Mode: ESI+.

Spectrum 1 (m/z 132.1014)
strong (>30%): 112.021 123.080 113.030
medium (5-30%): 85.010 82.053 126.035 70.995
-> The ion is C6H14NO2+. Some main peaks are unassigned, so the spectrum may be mixed. RT = 26 s

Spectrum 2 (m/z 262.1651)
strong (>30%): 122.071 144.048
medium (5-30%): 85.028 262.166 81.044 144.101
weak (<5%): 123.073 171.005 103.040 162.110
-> The ion is C12H24NO5+. A better scan would help confirm this. Some main peaks are unassigned, so the spectrum may be mixed. RT = 28 s

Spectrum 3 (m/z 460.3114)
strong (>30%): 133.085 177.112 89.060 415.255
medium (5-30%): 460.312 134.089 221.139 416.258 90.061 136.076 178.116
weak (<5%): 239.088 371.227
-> Tentatively PEG-10EO, CCOCCOCCOCCOCCOCCOCCOCCOCCOCCO (C20H42O10, [M+NH4]+). Class: Organooxygen compounds. RT = 209 s.
Candidates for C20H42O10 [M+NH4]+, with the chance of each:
PEG-10EO, CCOCCOCCOCCOCCOCCOCCOCCOCCOCCO (54%)
none of these (46%)
Annotated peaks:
460.312 C20H46NO10+ (precursor)
371.227 C16H35O9+ (C4H11NO lost)
177.112 C8H17O4+
133.085 C6H13O3+
89.060 C4H9O2+

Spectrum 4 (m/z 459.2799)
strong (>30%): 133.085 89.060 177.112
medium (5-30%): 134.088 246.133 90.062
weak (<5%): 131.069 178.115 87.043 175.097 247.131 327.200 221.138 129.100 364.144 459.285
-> [M+H]+ of C20H42O11, probably decaethylene glycol, OCCOCCOCCOCCOCCOCCOCCOCCOCCOCCO. Class: Organooxygen compounds. RT = 216 s.
Candidates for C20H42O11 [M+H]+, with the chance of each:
decaethylene glycol, OCCOCCOCCOCCOCCOCCOCCOCCOCCOCCO (89%)
none of these (11%)
Annotated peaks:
177.112 C8H17O4+ from *CCOCCOCCOCCO
133.085 C6H13O3+ from *CCOCCOCCO
131.069 C6H11O3+
89.060 C4H9O2+ from *CCOCCO

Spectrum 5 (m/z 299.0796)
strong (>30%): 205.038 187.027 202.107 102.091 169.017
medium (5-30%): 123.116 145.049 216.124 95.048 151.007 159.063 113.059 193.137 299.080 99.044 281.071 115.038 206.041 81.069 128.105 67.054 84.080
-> Low-mass fragments fit 145.049 C6H9O4+, 123.116 C9H15+, 102.091 C5H12NO+, 99.044 C5H7O2+, 84.080 C5H10N+, 81.069 C6H9+, 67.054 C5H7+. No formula scored well. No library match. RT = 216 s

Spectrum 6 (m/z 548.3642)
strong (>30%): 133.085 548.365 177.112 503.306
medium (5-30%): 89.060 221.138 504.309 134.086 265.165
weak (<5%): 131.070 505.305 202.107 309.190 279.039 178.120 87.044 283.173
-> Ion C24H54NO12+, likely [M+NH4]+ of C24H50O12; structure open. Class: Organooxygen compounds. RT = 223 s.
Candidates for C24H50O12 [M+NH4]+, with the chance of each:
CCOCCOCCOCCOCCOCCOCCOCCOCCOCCOCCOCCO (in silico) (17%)
none of these (83%)
Annotated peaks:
548.365 C24H54NO12+ (precursor)
503.306 C22H47O12+ (C2H7N lost)
221.138 C10H21O5+
202.107 C9H16NO4+
177.112 C8H17O4+
133.085 C6H13O3+
131.070 C6H11O3+
89.060 C4H9O2+

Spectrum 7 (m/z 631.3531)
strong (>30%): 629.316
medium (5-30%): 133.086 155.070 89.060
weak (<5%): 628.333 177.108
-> The ion is C28H55O15+. This ion alone may not settle the call. Some main peaks are unassigned, so the spectrum may be mixed. RT = 233 s

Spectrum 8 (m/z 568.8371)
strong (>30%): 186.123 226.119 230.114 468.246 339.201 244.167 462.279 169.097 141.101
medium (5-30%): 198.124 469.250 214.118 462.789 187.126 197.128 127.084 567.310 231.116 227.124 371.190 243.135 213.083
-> Low-mass fragments fit 169.097 C8H13N2O2+. No formula scored well. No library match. RT = 237 s

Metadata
Source given for the study: food metagenome
Mass spectrometer: maXis
Run details: material: Infant_formula_NFS; extract: ethanol; method: C18 RP-UHPLC, positive mode, maXis Impact
Data set: GFOP - Food - Plate8 normalLQ
Accession: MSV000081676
